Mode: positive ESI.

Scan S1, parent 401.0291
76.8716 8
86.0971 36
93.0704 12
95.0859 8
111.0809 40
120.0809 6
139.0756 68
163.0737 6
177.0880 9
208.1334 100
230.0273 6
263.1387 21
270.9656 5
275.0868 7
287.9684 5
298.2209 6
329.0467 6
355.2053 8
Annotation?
Fragments with one fitting formula: 120.0809 C8H10N+, 111.0809 C7H11O+, 95.0859 C7H11+, 93.0704 C7H9+, 86.0971 C5H12N+. Commonly read as 86.0971 (leucine or isoleucine immonium), though other structures fit. RT 5.8 min.

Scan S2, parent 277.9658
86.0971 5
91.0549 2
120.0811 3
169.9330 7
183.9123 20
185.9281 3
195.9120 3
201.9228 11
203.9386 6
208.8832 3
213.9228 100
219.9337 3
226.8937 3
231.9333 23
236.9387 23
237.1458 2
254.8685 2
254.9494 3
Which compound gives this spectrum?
Likely inorganic or metal-containing ion. (p = 0.80). RT 5.7 min.

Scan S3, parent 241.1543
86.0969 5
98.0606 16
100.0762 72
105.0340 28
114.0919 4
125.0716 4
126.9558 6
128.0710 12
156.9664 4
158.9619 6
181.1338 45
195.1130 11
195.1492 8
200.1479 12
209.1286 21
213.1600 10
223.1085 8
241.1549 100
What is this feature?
C12H21N2O3+; most likely C12H20N2O3 as [M+H]+. No structure assigned. Class: Carboxylic acids and derivatives. (p = 0.83). RT 5.7 min.
Chance of each structure for C12H20N2O3 [M+H]+: Gallaecimonamide B, COC12CCCN1C(=O)C(CC(C)C)NC2=O: 0.21; Methylcordysinin A, COC1CCC2C(=O)NC(CC(C)C)C(=O)N12: 0.13; none of these: 0.66
Peak assignments: 241.1549 = C12H21N2O3+ precursor; 213.1600 = C11H21N2O2+ loss of CO; 209.1286 = C11H17N2O2+ loss of CH4O; 195.1492 = C11H19N2O+ loss of CH2O2; 195.1130 = C10H15N2O2+ loss of C2H6O; 181.1338 = C10H17N2O+ loss of C2H4O2; 128.0710 = C6H10NO2+ loss of C6H11NO; 125.0716 = C6H9N2O+ loss of C6H12O2; 114.0919 = C6H12NO+ loss of C6H9NO2; 105.0340 = C7H5O+ loss of C5H16N2O2; 100.0762 = C5H10NO+ loss of C7H11NO2; 98.0606 = C5H8NO+ loss of C7H13NO2; 86.0969 = C5H12N+ loss of C7H9NO3

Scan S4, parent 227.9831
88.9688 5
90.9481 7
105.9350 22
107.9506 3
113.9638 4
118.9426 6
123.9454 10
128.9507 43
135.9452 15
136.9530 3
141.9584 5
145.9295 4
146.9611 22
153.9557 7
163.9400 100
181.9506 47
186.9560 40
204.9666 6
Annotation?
Likely inorganic or metal-containing ion. (p = 0.80). RT 5.7 min.

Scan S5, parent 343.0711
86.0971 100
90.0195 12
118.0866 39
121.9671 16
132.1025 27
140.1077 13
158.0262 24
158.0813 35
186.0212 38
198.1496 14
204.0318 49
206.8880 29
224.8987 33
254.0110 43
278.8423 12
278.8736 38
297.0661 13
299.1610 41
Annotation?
Formula candidates: C12H15N4O6S+ (64% of fragment height). Losses from the precursor: CH2O2 to 297.0661. Fragments with one fitting formula: 158.0813 C7H12NO3+, 140.1077 C8H14NO+, 132.1025 C6H14NO2+, 118.0866 C5H12NO2+, 86.0971 C5H12N+. Commonly read as 86.0971 (leucine or isoleucine immonium), though other structures fit. RT 5.8 min.

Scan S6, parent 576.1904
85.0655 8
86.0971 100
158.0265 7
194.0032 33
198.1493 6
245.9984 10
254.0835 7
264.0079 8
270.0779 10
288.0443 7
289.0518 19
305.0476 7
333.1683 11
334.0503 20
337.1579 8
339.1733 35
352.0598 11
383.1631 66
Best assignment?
Formula candidates: C28H34NO10S+ (100% of fragment height). Assuming C28H34NO10S+: peaks explained: 383.1631 C26H23O3+, 339.1733 C25H23O+, 337.1579 C25H21O+, 333.1683 C23H25S+, 305.0476 C15H13O5S+, 198.1493 C11H20NO2+, 158.0265 C6H8NO2S+, 86.0971 C5H12N+, 85.0655 C5H9O+. RT 5.8 min.

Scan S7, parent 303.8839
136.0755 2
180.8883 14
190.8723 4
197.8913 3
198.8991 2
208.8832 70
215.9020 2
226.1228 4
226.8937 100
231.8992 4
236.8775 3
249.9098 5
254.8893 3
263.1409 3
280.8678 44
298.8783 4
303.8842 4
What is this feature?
Likely inorganic or metal-containing ion. (p = 0.80). RT 5.7 min.

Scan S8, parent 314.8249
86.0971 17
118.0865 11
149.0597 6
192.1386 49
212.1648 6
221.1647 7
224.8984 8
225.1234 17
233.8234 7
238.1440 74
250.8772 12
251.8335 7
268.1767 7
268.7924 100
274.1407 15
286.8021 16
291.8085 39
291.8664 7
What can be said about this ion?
Likely inorganic or metal-containing ion. A better scan would help confirm this. (p = 0.78). RT 5.6 min.

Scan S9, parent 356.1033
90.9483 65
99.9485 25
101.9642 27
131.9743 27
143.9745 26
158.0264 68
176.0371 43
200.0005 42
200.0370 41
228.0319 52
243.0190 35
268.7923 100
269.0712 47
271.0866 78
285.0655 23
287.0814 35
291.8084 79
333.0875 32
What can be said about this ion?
Reads as iron adduct ion (FeC14H24N2O5+). (p = 0.79). RT 5.8 min.

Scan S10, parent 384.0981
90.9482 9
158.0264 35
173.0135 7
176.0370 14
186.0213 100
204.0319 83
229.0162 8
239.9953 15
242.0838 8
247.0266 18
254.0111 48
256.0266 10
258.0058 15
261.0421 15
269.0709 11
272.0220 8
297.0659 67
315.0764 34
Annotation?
Reads as iron adduct ion (FeC15H24N2O6+). (p = 0.78). RT 5.8 min.

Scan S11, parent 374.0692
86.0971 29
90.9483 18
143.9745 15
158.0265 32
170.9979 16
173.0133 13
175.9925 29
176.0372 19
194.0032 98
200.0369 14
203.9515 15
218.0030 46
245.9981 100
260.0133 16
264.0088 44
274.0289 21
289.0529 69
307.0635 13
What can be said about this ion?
Reads as iron adduct ion (FeC17H20NO5+). (p = 0.77). RT 5.8 min.

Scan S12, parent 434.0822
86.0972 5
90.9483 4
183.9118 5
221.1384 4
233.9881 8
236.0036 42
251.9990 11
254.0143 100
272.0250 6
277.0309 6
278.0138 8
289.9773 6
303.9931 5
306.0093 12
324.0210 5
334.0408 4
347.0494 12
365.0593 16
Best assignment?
Reads as iron adduct ion (FeC15H26N2O7S+). (p = 0.55). RT 5.8 min.

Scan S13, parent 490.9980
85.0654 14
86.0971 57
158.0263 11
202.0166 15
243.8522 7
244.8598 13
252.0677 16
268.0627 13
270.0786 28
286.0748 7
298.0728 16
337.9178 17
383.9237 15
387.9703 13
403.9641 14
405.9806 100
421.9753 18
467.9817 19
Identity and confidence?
Fragments with one fitting formula: 86.0971 C5H12N+, 85.0654 C5H9O+. Commonly read as 86.0971 (leucine or isoleucine immonium), though other structures fit. RT 5.8 min.

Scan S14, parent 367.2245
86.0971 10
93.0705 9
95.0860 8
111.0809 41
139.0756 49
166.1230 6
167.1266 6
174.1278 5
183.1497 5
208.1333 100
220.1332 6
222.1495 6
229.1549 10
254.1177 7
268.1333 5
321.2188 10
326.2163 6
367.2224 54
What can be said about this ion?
C19H31N2O5+; most likely C19H30N2O5 as [M+H]+. No structure assigned. (p = 0.84). RT 5.7 min.
Peak assignments: 367.2224 = C19H31N2O5+ precursor; 321.2188 = C18H29N2O3+ loss of CH2O2; 268.1333 = C17H18NO2+ loss of C2H13NO3; 254.1177 = C16H16NO2+ loss of C3H15NO3; 229.1549 = C11H21N2O3+ loss of C8H10O2; 222.1495 = C13H20NO2+ loss of C6H11NO3; 220.1332 = C13H18NO2+ loss of C6H13NO3; 208.1333 = C12H18NO2+ loss of C7H13NO3; 183.1497 = C10H19N2O+ loss of C9H12O4; 174.1278 = C12H16N+ loss of C7H15NO5; 166.1230 = C10H16NO+; 139.0756 = C8H11O2+; 111.0809 = C7H11O+; 95.0860 = C7H11+; 93.0705 = C7H9+; 86.0971 = C5H12N+

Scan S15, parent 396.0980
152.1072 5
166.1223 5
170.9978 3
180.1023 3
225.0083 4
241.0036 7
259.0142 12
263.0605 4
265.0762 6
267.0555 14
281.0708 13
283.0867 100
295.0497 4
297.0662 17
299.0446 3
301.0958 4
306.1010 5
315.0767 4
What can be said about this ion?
Reads as iron adduct ion (FeC16H24N2O6+). (p = 0.78). RT 5.7 min.

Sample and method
Instrument: Q Exactive
Medium: iron-free medium
Run type: medium control
Method: native ESI with post-column iron addition
Extract: PPL SPE, acidified to pH 2
Dataset: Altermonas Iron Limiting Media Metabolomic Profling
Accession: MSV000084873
